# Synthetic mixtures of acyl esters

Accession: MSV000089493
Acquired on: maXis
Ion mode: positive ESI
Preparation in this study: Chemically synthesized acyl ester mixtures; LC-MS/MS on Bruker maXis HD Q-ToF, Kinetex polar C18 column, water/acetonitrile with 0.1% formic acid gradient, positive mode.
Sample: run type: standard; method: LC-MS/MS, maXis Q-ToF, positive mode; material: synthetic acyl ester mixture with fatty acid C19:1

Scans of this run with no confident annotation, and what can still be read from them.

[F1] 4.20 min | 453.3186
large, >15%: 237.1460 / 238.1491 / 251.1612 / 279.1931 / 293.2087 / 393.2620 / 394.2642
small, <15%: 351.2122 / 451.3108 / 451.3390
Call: Best ion formula, uncertain: C24H46NaO6+. Confidence 0.63.
Annotated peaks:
  393.2620: C21H38NaO5+
  351.2122: C18H32NaO5+
  293.2087: C16H30NaO3+
  279.1931: C15H28NaO3+
  251.1612: C13H24NaO3+
  237.1460: C12H22NaO3+

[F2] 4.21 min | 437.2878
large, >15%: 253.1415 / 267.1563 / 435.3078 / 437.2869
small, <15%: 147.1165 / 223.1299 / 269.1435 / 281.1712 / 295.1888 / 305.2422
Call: Ion C23H42NaO6+, likely [M+Na]+ of C23H42O6; structure open. A better scan would help confirm this. Confidence 0.91.
Annotated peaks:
  437.2869: C23H42NaO6+ (precursor)
  281.1712: C14H26NaO4+
  267.1563: C13H24NaO4+
  253.1415: C12H22NaO4+
  223.1299: C11H20NaO3+
  147.1165: C11H15+

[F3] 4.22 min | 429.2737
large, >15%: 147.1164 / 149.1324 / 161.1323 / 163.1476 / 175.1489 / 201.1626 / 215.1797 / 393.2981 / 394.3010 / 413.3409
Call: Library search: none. No confident formula. By mass alone: 163.1476 C12H19+, 161.1323 C12H17+, 147.1164 C11H15+.

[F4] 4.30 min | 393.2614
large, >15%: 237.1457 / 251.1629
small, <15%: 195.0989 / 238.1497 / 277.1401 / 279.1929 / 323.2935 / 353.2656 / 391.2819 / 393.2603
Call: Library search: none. Candidate ion formulas, none certain: C21H38NaO5+ 0.10.

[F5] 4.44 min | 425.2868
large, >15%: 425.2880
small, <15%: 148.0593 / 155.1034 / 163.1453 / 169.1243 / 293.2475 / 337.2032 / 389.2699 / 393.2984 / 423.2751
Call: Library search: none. No confident formula.

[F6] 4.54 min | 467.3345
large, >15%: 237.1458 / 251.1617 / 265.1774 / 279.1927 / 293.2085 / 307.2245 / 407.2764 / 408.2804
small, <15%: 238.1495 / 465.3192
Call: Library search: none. Candidate ion formulas, none certain: C25H48NaO6+ 0.10.

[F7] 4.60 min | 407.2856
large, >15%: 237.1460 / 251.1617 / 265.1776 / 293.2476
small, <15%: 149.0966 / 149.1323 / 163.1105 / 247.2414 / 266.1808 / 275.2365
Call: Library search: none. No confident formula.

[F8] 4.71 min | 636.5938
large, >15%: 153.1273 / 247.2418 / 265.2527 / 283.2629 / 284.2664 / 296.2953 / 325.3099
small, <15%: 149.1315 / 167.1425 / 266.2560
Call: Best ion formula, uncertain: C40H78NO4+. Confidence 0.57.
Annotated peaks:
  325.3099: C21H41O2+
  296.2953: C19H38NO+
  283.2629: C18H35O2+
  265.2527: C18H33O+
  247.2418: C18H31+
  167.1425: C11H19O+
  153.1273: C10H17O+

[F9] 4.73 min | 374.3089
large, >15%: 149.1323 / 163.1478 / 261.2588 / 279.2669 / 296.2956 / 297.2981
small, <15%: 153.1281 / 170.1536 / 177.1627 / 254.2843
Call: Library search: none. No confident formula. By mass alone: 170.1536 C10H20NO+, 163.1478 C12H19+.

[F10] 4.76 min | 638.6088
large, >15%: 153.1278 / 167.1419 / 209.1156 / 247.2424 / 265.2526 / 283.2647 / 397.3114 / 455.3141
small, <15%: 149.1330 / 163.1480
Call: Ion C40H80NO4+, likely [M+NH4]+ of C40H76O4; structure open.

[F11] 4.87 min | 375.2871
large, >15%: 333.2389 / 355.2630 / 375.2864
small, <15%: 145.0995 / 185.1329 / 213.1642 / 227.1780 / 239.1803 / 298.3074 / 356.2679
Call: Best ion formula, uncertain: C22H40NaO3+. This ion alone may not settle the call. Confidence 0.58.
Annotated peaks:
  375.2864: C22H40NaO3+ (precursor)
  333.2389: C19H34NaO3+
  185.1329: C14H17+

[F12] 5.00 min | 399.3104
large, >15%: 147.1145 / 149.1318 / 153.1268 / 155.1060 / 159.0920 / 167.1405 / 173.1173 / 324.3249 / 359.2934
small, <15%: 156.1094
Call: Ion C23H43O5+, likely [M+H]+ of C23H42O5; structure open. Confidence 0.74.
Annotated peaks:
  173.1173: C9H17O3+
  155.1060: C9H15O2+
  153.1268: C10H17O+

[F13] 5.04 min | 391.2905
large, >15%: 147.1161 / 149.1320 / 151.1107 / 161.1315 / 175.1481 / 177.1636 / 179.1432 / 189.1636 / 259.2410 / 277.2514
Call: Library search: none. No confident formula. By mass alone: 161.1315 C12H17+, 147.1161 C11H15+.

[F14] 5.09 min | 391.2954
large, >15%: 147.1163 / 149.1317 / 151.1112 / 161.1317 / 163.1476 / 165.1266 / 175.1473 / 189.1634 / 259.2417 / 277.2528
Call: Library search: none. Candidate ion formulas, none certain: C23H39N2O3+ 0.75. The first would be C23H38N2O3 as [M+H]+. If C23H39N2O3+: fragments: 277.2528 C19H33O+, 259.2417 C19H31+, 189.1634 C14H21+, 175.1473 C13H19+, 165.1266 C11H17O+, 163.1476 C12H19+, 161.1317 C12H17+, 151.1112 C10H15O+, 147.1163 C11H15+.

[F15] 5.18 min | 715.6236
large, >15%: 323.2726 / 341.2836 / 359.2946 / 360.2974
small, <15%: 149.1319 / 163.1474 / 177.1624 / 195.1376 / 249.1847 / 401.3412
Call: Best ion formula, uncertain: C46H83O5+. Confidence 0.80.
Annotated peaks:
  401.3412: C27H45O2+
  359.2946: C24H39O2+
  341.2836: C24H37O+
  323.2726: C24H35+
  249.1847: C16H25O2+
  195.1376: C12H19O2+
  163.1474: C12H19+

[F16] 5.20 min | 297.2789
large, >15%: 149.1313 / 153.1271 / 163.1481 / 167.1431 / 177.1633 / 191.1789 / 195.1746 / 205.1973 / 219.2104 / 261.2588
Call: Best ion formula, uncertain: C19H37O2+. This ion alone may not settle the call. Confidence 0.72.
Annotated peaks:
  219.2104: C16H27+
  195.1746: C13H23O+
  167.1431: C11H19O+
  163.1481: C12H19+
  153.1271: C10H17O+

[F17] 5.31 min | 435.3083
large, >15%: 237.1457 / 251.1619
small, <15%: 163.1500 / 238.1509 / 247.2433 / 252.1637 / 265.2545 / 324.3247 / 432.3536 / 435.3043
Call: Best ion formula, uncertain: C24H44NaO5+. Confidence 0.57.
Annotated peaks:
  435.3043: C24H44NaO5+ (precursor)
  251.1619: C13H24NaO3+
  237.1457: C12H22NaO3+

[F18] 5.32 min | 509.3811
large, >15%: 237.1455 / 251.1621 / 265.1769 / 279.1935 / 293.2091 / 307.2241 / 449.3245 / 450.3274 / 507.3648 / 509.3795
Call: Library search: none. Candidate ion formulas, none certain: C28H54NaO6+ 0.09.

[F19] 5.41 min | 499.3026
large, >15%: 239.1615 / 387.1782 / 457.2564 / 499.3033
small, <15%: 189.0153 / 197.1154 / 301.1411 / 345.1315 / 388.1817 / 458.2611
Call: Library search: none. Candidate ion formulas, none certain: C28H44NaO6+ 0.09.

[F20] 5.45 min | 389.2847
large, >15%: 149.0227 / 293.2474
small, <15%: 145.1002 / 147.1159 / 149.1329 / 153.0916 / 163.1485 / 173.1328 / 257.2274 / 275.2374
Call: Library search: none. No confident formula. By mass alone: 173.1328 C13H17+, 163.1485 C12H19+, 147.1159 C11H15+, 145.1002 C11H13+.

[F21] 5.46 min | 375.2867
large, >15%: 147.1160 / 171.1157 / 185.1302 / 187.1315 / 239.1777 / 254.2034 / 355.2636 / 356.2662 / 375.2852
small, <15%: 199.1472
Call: Best ion formula, uncertain: C22H40NaO3+. This ion alone may not settle the call.

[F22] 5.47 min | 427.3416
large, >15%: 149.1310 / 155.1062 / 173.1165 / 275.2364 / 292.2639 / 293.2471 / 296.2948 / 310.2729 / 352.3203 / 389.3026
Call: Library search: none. No confident formula. By mass alone: 155.1062 C9H15O2+.

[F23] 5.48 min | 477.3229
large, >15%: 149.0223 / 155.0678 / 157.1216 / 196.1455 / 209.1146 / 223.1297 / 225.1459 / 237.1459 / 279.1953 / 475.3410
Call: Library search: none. No confident formula.

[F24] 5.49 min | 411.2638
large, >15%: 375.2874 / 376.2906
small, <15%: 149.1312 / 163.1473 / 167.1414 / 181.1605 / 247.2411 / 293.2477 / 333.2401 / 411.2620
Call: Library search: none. No confident formula. Losses from the precursor: HCl to 375.2874. By mass alone: 163.1473 C12H19+.

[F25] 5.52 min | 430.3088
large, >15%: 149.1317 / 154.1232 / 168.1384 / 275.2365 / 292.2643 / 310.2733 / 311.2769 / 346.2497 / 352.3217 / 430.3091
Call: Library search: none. Candidate ion formulas, none certain: C23H45NO4P+ 0.13. By mass alone: 168.1384 C10H18NO+.

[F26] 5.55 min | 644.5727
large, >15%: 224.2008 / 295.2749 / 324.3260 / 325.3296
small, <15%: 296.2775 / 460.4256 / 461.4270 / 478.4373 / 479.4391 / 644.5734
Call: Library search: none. Candidate ion formulas, none certain: C40H74N3O3+ 0.38.

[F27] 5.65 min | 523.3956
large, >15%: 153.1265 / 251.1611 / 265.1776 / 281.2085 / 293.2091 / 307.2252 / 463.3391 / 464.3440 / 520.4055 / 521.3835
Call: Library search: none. No confident formula.

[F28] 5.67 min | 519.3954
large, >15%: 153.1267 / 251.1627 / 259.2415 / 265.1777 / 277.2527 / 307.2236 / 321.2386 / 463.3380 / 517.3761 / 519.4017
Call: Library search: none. No confident formula.

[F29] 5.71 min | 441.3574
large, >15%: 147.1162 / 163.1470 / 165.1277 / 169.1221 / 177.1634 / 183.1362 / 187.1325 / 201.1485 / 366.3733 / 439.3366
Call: Ion C26H49O5+, likely [M+H]+ of C26H48O5; structure open. Confidence 0.72.
Annotated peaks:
  201.1485: C11H21O3+
  187.1325: C10H19O3+
  177.1634: C13H21+
  169.1221: C10H17O2+
  165.1277: C11H17O+
  163.1470: C12H19+
  147.1162: C11H15+

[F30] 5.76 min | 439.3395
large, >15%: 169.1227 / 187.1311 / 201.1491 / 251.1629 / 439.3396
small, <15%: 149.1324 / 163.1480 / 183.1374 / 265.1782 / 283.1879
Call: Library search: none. No confident formula. By mass alone: 169.1227 C10H17O2+, 163.1480 C12H19+.
